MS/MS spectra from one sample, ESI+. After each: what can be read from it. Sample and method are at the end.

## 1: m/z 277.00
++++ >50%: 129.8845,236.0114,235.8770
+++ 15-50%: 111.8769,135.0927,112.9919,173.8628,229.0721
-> Likely inorganic or metal-containing ion. A better scan would help confirm this. tR 434 s.

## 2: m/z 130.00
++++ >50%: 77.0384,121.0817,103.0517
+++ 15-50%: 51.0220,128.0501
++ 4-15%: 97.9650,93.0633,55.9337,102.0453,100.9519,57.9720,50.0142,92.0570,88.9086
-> Likely inorganic or metal-containing ion. A better scan would help confirm this. tR 434 s.

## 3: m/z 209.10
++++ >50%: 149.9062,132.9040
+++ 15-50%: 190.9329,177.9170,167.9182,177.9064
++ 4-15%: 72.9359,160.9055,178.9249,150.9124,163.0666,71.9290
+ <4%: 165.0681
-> Likely inorganic or metal-containing ion. tR 435 s.

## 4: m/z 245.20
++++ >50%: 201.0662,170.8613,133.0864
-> Likely inorganic or metal-containing ion. A better scan would help confirm this. tR 435 s.

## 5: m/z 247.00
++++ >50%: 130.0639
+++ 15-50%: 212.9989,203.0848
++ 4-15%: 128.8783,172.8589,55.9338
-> Likely inorganic or metal-containing ion. A better scan would help confirm this. tR 435 s.

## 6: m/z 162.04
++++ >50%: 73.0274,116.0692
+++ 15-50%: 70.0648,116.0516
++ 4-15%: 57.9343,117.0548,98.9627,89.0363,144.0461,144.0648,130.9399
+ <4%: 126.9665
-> No confident formula. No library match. tR 435 s.

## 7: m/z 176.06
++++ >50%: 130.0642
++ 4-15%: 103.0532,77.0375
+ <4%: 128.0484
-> Likely inorganic or metal-containing ion. A better scan would help confirm this. tR 435 s.

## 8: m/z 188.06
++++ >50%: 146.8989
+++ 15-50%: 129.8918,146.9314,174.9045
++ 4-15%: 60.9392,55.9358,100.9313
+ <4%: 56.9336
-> Likely inorganic or metal-containing ion. tR 435 s.

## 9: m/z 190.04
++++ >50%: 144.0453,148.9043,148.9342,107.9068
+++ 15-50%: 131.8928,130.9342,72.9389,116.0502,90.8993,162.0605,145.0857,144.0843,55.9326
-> Likely inorganic or metal-containing ion. tR 435 s.

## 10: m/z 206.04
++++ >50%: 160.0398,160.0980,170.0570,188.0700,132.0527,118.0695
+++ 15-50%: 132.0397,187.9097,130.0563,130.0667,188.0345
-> Likely inorganic or metal-containing ion. A better scan would help confirm this. tR 435 s.

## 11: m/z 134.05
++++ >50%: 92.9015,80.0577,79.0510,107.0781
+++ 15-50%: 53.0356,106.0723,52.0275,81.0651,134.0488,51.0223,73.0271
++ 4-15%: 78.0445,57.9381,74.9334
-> Likely inorganic or metal-containing ion. A better scan would help confirm this. tR 436 s.

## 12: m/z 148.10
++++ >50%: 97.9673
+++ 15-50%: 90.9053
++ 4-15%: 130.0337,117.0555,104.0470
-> Likely inorganic or metal-containing ion. A better scan would help confirm this. tR 436 s.

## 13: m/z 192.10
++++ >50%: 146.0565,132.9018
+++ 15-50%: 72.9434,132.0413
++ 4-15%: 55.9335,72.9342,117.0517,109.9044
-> Likely inorganic or metal-containing ion. A better scan would help confirm this. tR 436 s.

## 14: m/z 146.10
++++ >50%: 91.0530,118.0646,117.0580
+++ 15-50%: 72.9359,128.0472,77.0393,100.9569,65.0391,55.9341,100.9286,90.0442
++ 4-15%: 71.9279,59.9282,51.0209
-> Likely inorganic or metal-containing ion. A better scan would help confirm this. tR 436 s.

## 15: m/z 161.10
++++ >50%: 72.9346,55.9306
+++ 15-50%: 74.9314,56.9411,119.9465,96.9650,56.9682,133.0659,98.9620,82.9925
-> Likely inorganic or metal-containing ion. A better scan would help confirm this. tR 436 s.

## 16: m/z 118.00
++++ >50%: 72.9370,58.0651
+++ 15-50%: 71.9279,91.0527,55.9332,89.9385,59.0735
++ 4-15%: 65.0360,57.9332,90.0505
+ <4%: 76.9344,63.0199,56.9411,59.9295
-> Likely inorganic or metal-containing ion. tR 436 s.

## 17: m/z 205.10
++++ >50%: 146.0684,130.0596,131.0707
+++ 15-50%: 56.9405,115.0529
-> Likely inorganic or metal-containing ion. A better scan would help confirm this. tR 436 s.

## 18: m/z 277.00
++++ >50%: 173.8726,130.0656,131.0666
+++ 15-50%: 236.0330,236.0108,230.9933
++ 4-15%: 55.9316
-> Likely inorganic or metal-containing ion. A better scan would help confirm this. tR 437 s.

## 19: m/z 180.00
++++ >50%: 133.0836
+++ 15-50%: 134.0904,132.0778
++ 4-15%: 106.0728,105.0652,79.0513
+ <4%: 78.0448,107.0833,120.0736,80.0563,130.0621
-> Likely inorganic or metal-containing ion. A better scan would help confirm this. tR 437 s.

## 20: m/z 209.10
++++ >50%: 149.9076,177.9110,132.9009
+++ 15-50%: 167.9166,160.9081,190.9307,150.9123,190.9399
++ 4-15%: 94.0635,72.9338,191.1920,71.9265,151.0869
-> Likely inorganic or metal-containing ion. tR 437 s.

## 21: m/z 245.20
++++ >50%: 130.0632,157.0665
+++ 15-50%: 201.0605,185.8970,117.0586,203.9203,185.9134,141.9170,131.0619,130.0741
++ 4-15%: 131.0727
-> Likely inorganic or metal-containing ion. A better scan would help confirm this. tR 437 s.

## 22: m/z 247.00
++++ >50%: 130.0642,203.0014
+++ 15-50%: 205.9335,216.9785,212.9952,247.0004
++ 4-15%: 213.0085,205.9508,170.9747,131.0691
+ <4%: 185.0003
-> Likely inorganic or metal-containing ion. A better scan would help confirm this. tR 437 s.

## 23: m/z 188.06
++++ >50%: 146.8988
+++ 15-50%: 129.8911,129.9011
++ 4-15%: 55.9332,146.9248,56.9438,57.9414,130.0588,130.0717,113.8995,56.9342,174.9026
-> Likely inorganic or metal-containing ion. tR 438 s.

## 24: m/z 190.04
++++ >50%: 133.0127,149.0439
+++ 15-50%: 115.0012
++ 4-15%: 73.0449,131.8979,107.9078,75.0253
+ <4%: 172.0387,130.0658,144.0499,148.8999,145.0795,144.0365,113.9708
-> Likely inorganic or metal-containing ion. A better scan would help confirm this. tR 438 s.

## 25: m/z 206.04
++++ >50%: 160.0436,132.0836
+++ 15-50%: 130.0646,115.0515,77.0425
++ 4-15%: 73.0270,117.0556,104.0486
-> Likely inorganic or metal-containing ion. A better scan would help confirm this. tR 438 s.

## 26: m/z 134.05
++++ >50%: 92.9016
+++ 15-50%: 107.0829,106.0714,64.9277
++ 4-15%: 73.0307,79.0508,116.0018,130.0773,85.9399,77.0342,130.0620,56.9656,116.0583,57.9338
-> Likely inorganic or metal-containing ion. A better scan would help confirm this. tR 438 s.

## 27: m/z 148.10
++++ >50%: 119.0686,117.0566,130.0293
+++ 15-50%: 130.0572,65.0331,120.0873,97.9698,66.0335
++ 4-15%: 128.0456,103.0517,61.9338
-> Likely inorganic or metal-containing ion. A better scan would help confirm this. tR 438 s.

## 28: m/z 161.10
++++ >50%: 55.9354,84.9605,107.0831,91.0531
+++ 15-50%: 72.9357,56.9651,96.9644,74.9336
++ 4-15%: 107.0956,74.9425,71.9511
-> Likely inorganic or metal-containing ion. tR 438 s.

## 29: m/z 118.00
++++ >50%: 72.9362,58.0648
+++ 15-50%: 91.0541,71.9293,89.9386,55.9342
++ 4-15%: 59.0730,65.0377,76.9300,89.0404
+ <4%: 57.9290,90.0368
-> Likely inorganic or metal-containing ion. A better scan would help confirm this. tR 439 s.

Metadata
MS platform: ABI Sciex 5600 TripleTOF
Run type: standard
Sample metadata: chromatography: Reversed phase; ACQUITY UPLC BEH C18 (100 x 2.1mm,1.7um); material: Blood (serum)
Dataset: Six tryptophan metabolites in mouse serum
